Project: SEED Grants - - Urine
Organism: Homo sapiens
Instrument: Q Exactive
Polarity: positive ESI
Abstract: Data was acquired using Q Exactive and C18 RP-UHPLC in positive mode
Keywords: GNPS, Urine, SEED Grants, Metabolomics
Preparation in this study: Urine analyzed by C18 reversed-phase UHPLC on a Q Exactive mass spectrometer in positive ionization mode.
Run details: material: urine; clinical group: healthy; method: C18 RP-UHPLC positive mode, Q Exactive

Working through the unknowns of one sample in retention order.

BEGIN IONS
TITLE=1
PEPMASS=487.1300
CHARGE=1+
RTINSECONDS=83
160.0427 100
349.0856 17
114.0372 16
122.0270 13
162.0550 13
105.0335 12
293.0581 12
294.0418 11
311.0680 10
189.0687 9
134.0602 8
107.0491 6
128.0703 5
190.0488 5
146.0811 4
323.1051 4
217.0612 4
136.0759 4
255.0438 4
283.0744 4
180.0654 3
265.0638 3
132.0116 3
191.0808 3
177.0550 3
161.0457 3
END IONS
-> Ion formula probably C19H27N4O7S2+.
Annotated peaks: 105.0335 = C7H5O+ | 107.0491 = C7H7O+ | 114.0372 = C5H8NS+ | 122.0270 = C3H8NO2S+ | 128.0703 = C6H10NO2+ | 134.0602 = C8H8NO+ | 136.0759 = C8H10NO+ | 146.0811 = C6H12NO3+ | 160.0427 = C6H10NO2S+ | 162.0550 = C9H8NO2+ | 189.0687 = C7H13N2O2S+ | 323.1051 = C15H19N2O4S+

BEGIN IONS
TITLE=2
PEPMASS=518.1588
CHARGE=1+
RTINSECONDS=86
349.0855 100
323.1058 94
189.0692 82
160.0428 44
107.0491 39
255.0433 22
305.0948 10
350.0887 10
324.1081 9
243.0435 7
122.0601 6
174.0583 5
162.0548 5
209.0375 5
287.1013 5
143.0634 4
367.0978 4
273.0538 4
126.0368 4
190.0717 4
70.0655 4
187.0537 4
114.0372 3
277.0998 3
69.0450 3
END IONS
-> Fragments with one fitting formula: 122.0601 C7H8NO+. Candidate ion formulas, none certain: C24H28N3O8S+ (100% of fragment height).

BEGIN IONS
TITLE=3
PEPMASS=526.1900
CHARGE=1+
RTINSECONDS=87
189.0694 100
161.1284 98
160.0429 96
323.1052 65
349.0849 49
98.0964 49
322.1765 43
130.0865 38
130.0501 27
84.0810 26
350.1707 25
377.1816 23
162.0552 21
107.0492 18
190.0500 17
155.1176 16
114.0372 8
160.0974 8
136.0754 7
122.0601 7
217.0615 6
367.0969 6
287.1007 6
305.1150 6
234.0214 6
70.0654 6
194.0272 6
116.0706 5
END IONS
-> Fragments with one fitting formula: 160.0974 C7H14NO3+, 130.0865 C6H12NO2+, 130.0501 C5H8NO3+, 122.0601 C7H8NO+, 116.0706 C5H10NO2+, 107.0492 C7H7O+, 98.0964 C6H12N+, 84.0810 C5H10N+, 70.0654 C4H8N+.
